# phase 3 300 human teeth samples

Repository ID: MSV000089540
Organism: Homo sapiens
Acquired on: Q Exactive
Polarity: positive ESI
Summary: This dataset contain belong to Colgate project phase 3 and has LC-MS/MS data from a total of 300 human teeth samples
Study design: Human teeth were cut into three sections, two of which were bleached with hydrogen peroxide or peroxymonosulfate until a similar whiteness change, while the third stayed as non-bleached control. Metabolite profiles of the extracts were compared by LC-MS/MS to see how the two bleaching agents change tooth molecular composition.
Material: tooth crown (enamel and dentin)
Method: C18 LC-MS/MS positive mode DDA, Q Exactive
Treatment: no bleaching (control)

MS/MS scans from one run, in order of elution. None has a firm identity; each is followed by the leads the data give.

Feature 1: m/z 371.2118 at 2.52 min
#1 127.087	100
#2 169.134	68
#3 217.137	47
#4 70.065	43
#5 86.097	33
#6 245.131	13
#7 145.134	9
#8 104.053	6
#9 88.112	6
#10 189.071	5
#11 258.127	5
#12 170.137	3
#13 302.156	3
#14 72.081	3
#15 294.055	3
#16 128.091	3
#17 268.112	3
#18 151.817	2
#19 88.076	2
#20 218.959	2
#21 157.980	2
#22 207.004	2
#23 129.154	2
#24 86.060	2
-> Ranked ion formulas (unconfirmed): C17H31N4O3S+ (score 0.18, explains 83%). Small ions: 169.134 C9H17N2O+, 145.134 C7H17N2O+, 127.087 C6H11N2O+, 88.112 C5H14N+, 86.097 C5H12N+, 70.065 C4H8N+.

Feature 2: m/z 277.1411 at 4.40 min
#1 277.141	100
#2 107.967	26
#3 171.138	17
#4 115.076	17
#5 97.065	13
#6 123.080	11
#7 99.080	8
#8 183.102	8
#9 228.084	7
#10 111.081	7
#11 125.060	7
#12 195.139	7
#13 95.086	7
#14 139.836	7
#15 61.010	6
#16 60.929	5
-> Likely formula C14H22O4 ([M+Na]+, ion C14H22NaO4+). Another ion of the same compound would help confirm this.
Fragment ions: 95.086 C7H11+; 97.065 C6H9O+; 99.080 C6H11O+; 111.081 C7H11O+; 115.076 C6H11O2+; 123.080 C8H11O+; 125.060 C7H9O2+; 171.138 C10H19O2+; 183.102 C10H15O3+ (C4H7NaO lost); 195.139 C12H19O2+ (C2H3NaO2 lost); 277.141 C14H22NaO4+ precursor

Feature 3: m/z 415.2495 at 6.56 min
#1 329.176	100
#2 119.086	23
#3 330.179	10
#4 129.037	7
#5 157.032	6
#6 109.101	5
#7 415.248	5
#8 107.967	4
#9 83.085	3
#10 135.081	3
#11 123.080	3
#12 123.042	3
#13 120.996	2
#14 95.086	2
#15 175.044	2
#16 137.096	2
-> Ranked ion formulas (unconfirmed): C26H31N4O+ (score 0.37, explains 61%); C25H35O5+ (score 0.21, explains 61%). Small ions: 119.086 C9H11+, 109.101 C8H13+.

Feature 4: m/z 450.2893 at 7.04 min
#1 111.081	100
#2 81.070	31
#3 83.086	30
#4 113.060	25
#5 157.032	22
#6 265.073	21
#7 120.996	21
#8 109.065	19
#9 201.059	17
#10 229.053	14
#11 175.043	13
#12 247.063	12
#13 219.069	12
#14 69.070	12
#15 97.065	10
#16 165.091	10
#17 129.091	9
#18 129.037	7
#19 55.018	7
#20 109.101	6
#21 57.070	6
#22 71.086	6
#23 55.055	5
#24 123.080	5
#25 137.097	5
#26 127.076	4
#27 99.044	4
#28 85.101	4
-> Ranked ion formulas (unconfirmed): C22H44NO6S+ (score 0.64, explains 90%). If C22H44NO6S+: assigned ions: 247.063 C10H15O5S+, 229.053 C10H13O4S+, 219.069 C9H15O4S+, 201.059 C9H13O3S+, 175.043 C7H11O3S+, 165.091 C10H13O2+, 157.032 C7H9O2S+, 137.097 C9H13O+, 129.091 C7H13O2+, 129.037 C6H9OS+, 127.076 C7H11O2+, 123.080 C8H11O+, 120.996 C3H5O3S+, 113.060 C6H9O2+, 111.081 C7H11O+, 109.101 C8H13+, 109.065 C7H9O+, 99.044 C5H7O2+, 97.065 C6H9O+, 85.101 C6H13+, 83.086 C6H11+, 81.070 C6H9+, 71.086 C5H11+, 69.070 C5H9+, 57.070 C4H9+, 55.055 C4H7+, 55.018 C3H3O+.

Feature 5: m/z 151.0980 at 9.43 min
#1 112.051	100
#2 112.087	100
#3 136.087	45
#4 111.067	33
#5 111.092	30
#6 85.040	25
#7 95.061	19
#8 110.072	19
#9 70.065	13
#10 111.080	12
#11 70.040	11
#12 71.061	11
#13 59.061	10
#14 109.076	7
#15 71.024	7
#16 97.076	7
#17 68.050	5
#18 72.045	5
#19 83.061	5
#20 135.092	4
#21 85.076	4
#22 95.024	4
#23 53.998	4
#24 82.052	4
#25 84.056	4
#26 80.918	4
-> Ion formula C7H11N4+; adduct and structure open.
Fragment ions: 59.061 C2H7N2+ (C5H4N2 lost); 68.050 C4H6N+ (C3H5N3 lost); 70.065 C4H8N+ (C3H3N3 lost); 71.061 C3H7N2+ (C4H4N2 lost); 83.061 C4H7N2+ (C3H4N2 lost); 85.076 C4H9N2+ (C3H2N2 lost); 95.061 C5H7N2+ (C2H4N2 lost); 97.076 C5H9N2+ (C2H2N2 lost); 109.076 C6H9N2+ (CH2N2 lost); 110.072 C5H8N3+ (C2H3N lost); 111.067 C4H7N4+ (C3H4 lost); 111.092 C6H11N2+ (CN2 lost); 112.087 C5H10N3+ (C2HN lost)

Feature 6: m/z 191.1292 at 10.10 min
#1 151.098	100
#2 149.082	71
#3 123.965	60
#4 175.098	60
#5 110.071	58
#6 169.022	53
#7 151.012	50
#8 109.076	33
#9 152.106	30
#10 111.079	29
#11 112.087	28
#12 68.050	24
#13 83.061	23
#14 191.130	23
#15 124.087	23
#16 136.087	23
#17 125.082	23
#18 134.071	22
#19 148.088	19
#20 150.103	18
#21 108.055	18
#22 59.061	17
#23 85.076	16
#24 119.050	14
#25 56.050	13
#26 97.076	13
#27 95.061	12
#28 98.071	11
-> Best ion formula, uncertain: C10H15N4+.
Fragment ions: 56.050 C3H6N+; 59.061 C2H7N2+; 68.050 C4H6N+; 83.061 C4H7N2+; 85.076 C4H9N2+; 95.061 C5H7N2+ (C5H8N2 lost); 97.076 C5H9N2+ (C5H6N2 lost); 98.071 C4H8N3+ (C6H7N lost); 108.055 C5H6N3+ (C5H9N lost); 109.076 C6H9N2+ (C4H6N2 lost); 110.071 C5H8N3+ (C5H7N lost); 112.087 C5H10N3+ (C5H5N lost); 124.087 C6H10N3+ (C4H5N lost); 125.082 C5H9N4+ (C5H6 lost); 134.071 C7H8N3+ (C3H7N lost); 136.087 C7H10N3+ (C3H5N lost); 148.088 C8H10N3+ (C2H5N lost); 149.082 C7H9N4+ (C3H6 lost); 150.103 C8H12N3+ (C2H3N lost); 151.098 C7H11N4+ (C3H4 lost); 152.106 C7H12N4+•; 175.098 C9H11N4+ (CH4 lost); 191.130 C10H15N4+ precursor
